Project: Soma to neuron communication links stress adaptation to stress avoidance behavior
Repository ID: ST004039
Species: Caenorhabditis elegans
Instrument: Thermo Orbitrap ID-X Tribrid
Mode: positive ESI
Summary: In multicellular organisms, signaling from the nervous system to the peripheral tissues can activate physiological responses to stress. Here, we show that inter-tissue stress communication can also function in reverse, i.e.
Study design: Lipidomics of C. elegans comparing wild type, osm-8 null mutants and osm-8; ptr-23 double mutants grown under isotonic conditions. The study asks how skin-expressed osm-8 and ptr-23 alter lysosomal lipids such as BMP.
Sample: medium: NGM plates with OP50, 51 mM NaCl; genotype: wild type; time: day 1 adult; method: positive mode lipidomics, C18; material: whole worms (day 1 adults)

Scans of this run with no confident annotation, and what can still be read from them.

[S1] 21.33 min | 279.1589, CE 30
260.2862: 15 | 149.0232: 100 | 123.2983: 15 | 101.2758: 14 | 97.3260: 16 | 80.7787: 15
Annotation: C16H23O4+; most likely C16H22O4 as [M+H]+. No structure assigned. Class: Benzene and substituted derivatives. This scan alone may not settle the call. Confidence 0.75.
Ranked candidates for C16H22O4 [M+H]+: Dibutyl phthalate, CCCCOC(=O)c1ccccc1C(=O)OCCCC 0.23; Diisobutyl phthalate, CC(C)COC(=O)c1ccccc1C(=O)OCC(C)C 0.15; MEHP, CCCCC(CC)COC(=O)c1ccccc1C(=O)O 0.04; Octyl hydrogen phthalate, CCCCCCCCOC(=O)c1ccccc1C(=O)O 0.04; something else 0.54
Assigned peaks: 149.0232: C8H5O3+

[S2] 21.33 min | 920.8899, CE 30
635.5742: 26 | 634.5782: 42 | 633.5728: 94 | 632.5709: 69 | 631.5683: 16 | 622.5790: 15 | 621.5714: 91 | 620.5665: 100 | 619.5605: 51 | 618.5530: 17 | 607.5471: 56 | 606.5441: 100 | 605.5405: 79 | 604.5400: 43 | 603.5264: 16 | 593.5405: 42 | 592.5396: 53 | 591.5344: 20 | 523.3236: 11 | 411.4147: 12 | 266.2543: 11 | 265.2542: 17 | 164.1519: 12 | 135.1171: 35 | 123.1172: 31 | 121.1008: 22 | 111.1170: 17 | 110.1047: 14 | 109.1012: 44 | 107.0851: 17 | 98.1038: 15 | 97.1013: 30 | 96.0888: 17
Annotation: Small ions: 121.1008 C9H13+, 111.1170 C8H15+, 109.1012 C8H13+, 107.0851 C8H11+, 97.1013 C7H13+. Formula: undetermined. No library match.

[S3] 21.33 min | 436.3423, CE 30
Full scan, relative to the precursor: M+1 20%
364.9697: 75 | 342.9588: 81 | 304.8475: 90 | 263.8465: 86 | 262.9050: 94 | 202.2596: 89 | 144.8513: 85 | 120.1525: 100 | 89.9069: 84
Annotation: Best ion formula, uncertain: C26H46NO4+. This scan alone may not settle the call. Much of the strong signal is not assigned to this ion.
